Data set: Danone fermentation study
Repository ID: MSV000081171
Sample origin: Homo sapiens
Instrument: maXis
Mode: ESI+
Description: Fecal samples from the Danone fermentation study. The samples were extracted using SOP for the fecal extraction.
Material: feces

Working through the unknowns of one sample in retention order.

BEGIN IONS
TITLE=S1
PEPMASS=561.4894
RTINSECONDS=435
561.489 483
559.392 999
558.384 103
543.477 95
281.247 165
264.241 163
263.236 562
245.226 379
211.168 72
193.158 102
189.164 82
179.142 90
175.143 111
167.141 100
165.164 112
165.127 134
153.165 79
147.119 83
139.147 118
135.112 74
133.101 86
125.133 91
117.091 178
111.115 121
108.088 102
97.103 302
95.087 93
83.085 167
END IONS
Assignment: Best ion formula, uncertain: C36H65O4+. A better scan would help confirm this.

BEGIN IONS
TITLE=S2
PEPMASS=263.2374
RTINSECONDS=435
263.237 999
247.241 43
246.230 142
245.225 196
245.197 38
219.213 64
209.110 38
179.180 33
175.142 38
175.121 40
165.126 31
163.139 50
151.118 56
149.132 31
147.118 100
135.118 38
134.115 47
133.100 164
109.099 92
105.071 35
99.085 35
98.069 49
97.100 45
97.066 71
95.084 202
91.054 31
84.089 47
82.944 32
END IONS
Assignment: Assigned ions: 147.118 C11H15+, 133.100 C10H13+. The ion is C18H31O+.

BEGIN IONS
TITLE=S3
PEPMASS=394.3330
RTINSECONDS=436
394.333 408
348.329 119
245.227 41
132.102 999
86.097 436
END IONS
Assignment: C24H44NO3+; most likely C24H43NO3 as [M+H]+. No structure assigned. A better scan would help confirm this.

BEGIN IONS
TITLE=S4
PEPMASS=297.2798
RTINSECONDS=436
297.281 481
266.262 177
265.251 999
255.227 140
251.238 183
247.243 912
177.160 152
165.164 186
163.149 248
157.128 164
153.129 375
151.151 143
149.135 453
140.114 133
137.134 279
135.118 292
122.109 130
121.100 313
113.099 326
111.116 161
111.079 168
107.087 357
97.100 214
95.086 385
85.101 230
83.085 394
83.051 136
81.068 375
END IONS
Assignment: Losses from the precursor: C2H6O to 251.238. Tentatively the lipid FA 18:1 methyl ester (C19H36O2, [M+H]+). A better scan would help confirm this.

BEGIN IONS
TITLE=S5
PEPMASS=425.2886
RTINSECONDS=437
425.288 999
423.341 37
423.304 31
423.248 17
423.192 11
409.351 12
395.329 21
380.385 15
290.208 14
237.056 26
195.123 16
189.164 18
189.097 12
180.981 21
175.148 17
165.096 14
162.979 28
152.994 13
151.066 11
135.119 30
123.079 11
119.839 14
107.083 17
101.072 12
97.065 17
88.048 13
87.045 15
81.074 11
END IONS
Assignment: Best ion formula, uncertain: C22H42NaO6+. A better scan would help confirm this.

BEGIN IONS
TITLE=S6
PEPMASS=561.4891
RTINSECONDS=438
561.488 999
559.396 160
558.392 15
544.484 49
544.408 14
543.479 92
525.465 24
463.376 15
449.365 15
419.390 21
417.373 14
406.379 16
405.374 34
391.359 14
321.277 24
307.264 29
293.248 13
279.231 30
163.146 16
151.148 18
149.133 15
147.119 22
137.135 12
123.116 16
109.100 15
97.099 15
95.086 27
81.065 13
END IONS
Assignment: Losses from the precursor: H2O to 543.479. The ion is C36H65O4+. A better scan would help confirm this.

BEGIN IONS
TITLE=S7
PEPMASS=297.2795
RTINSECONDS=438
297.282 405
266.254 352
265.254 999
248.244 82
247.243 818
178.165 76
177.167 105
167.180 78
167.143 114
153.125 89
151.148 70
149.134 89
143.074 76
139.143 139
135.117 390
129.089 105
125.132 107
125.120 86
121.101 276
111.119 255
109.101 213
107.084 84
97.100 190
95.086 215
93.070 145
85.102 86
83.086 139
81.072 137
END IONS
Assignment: Losses from the precursor: CH4O to 265.254. Fragments: 135.117 C10H15+, 121.101 C9H13+, 109.101 C8H13+, 95.086 C7H11+. The ion is C19H37O2+.

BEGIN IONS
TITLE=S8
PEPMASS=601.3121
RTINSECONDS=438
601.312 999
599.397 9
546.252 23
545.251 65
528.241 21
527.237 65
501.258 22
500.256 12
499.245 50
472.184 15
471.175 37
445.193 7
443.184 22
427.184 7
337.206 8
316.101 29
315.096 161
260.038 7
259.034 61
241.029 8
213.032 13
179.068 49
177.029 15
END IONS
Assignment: Losses from the precursor: C4H8 to 545.251. Fragment formulas: 545.251 C24H43NaO10P+, 527.237 C24H41NaO9P+, 315.096 C12H21NaO6P+. C28H51NaO10P+; most likely C28H51O10P as [M+Na]+. No structure assigned.

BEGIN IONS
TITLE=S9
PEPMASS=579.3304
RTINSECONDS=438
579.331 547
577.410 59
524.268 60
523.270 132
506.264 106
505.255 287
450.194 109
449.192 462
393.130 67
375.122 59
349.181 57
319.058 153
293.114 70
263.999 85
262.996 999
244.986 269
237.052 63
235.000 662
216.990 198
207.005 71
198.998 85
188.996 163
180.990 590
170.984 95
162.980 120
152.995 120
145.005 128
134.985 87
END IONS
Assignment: Assigned ions: 505.255 C24H42O9P+, 449.192 C20H34O9P+, 244.986 C8H6O7P+, 235.000 C7H8O7P+, 216.990 C7H6O6P+, 180.990 C4H6O6P+. Best ion formula, uncertain: C28H52O10P+.

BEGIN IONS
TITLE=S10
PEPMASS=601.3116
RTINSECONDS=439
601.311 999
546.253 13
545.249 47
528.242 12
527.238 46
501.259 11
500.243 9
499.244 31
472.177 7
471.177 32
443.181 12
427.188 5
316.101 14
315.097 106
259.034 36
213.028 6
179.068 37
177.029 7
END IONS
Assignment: Losses from the precursor: C4H8 to 545.249. Main product ions: 545.249 C24H43NaO10P+, 315.097 C12H21NaO6P+. C28H51NaO10P+; most likely C28H51O10P as [M+Na]+. No structure assigned.

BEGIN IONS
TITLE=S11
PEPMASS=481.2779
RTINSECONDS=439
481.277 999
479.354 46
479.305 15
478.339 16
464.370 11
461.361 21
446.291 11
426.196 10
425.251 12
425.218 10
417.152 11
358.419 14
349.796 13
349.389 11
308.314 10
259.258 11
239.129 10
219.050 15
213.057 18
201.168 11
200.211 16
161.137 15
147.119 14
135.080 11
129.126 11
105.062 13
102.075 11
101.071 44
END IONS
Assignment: Best ion formula, uncertain: C24H42NaO8+. This ion alone may not settle the call.

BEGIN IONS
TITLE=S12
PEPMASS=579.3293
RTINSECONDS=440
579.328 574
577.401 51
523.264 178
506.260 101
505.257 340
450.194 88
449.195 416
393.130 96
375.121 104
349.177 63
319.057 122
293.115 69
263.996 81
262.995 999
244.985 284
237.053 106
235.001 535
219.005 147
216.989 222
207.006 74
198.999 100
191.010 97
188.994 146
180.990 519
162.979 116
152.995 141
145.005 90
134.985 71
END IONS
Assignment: Assigned ions: 262.995 C8H8O8P+, 235.001 C7H8O7P+. Best ion formula, uncertain: C28H52O10P+.

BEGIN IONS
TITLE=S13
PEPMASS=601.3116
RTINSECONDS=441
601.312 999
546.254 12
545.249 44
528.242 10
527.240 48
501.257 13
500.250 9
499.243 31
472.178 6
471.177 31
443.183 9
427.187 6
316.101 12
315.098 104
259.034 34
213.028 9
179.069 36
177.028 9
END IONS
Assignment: Losses from the precursor: C4H8 to 545.249. Assigned ions: 545.249 C24H43NaO10P+, 527.240 C24H41NaO9P+, 259.034 C8H13NaO6P+, 179.069 C8H12NaO3+. C28H51NaO10P+; most likely C28H51O10P as [M+Na]+. No structure assigned.

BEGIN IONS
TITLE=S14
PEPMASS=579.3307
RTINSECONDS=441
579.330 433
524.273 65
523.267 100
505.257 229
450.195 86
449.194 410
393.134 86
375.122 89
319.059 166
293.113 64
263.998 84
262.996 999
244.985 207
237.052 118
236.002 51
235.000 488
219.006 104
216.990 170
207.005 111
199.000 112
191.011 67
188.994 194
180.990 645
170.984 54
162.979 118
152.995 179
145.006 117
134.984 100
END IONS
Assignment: Losses from the precursor: C4H8 to 523.267. Best ion formula, uncertain: C28H52O10P+.

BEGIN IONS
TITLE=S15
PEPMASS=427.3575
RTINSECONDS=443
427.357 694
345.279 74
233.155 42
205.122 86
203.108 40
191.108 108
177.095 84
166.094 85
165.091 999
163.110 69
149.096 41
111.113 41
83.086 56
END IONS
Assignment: C29H47O2+; most likely C29H46O2 as [M+H]+. No structure assigned. A better scan would help confirm this.
Chance of each structure for C29H46O2 [M+H]+: 34% CC(C)=CCCC(C)=CCCC(C)CCCC1(C)CCc2c(C)c(O)c(C)c(C)c2O1 | 10% C=CC(C(C)CCC=C(C)CCCC(C)C)C1(C)CCc2c(C)c(O)c(C)c(C)c2O1 | 6% Cc1c(C)c2c(c(C)c1O)CCC(C)(CCCC(C)CC=CC(C)C=CCC(C)C)O2 | 50% other

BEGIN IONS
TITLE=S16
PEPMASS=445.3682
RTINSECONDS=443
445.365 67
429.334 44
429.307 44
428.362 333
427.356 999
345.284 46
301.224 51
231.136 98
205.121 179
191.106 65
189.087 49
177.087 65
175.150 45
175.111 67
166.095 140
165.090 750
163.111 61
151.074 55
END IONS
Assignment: Losses from the precursor: H2O to 427.356. The ion is C29H49O3+. A better scan would help confirm this.
Chance of each structure for C29H48O3 [M+H]+: 13% b-hydroxy-4b-methyl-5a-cholest-7-ene-4a-carboxylate, CC(C)CCCC(C)C1CCC2C3=CCC4C(C)(CCC(O)C4(C)C(=O)O)C3CCC21C | 87% other

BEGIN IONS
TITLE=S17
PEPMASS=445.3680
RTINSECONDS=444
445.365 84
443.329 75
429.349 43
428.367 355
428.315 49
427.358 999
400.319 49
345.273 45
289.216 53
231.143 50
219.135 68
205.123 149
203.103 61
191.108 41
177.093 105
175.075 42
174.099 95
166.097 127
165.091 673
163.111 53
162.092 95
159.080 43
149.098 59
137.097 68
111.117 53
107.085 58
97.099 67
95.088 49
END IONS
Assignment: Losses from the precursor: H2O to 427.358. Main product ions: 427.358 C29H47O2+, 165.091 C10H13O2+, 137.097 C9H13O+. C29H49O3+; most likely C29H48O3 as [M+H]+. No structure assigned.
Chance of each structure for C29H48O3 [M+H]+: 4% Cc1c(C)c2c(c(C)c1O)CC(=O)C(C)(CCCC(C)CCCC(C)CCCC(C)C)O2 | 3% Cc1c(C)c2c(c(C)c1O)CCC(C)(CCCC(C)CCCC(C)CCCC(C)C=O)O2 (in silico) | 3% Cc1c(C)c2c(c(C)c1O)CCC(C)(CCCC(C)CCCC(C)CCCC1(C)CO1)O2 (in silico) | 90% other

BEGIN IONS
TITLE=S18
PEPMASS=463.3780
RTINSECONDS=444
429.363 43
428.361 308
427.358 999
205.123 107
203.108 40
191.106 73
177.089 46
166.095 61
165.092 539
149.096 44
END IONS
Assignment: Losses from the precursor: 2 H2O to 427.358. Main product ions: 427.358 C29H47O2+, 191.106 C12H15O2+, 165.092 C10H13O2+, 149.096 C10H13O+. [M+H]+ of C29H50O4; a weak lead is Cc1c(C)c2c(c(C)c1O)CCC(C)(CCCC(C)CCCC(C)(O)CCCC(C)(C)O)O2 or something close to it. Class: Prenol lipids.
Chance of each structure for C29H50O4 [M+H]+: 37% Cc1c(C)c2c(c(C)c1O)CCC(C)(CCCC(C)CCCC(C)(O)CCCC(C)(C)O)O2 | 10% CC1=C(C)C(=O)C(CCC(C)(O)CCCC(C)CCCC(C)CCCC(C)(C)O)=C(C)C1=O | 9% Cc1c(C)c2c(c(C)c1O)CCC(C)(CCCC(C)CC(O)CC(C)CCCC(C)(C)O)O2 | 4% Cc1c(C)c2c(c(C)c1O)CC(O)C(C)(CCCC(C)CCCC(C)CCCC(C)CO)O2 (in silico) | 40% other

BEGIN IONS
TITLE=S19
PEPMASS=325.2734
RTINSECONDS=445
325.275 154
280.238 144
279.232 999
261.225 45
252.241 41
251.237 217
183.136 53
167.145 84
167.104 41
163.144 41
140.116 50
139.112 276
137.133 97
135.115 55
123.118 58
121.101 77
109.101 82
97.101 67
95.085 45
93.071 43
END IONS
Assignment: Losses from the precursor: C2H6O to 279.232. Fragment formulas: 279.232 C18H31O2+, 251.237 C17H31O+, 139.112 C9H15O+, 137.133 C10H17+, 121.101 C9H13+, 109.101 C8H13+. Tentatively the lipid FA 18:2;O ethyl ester (C20H36O3, [M+H]+).
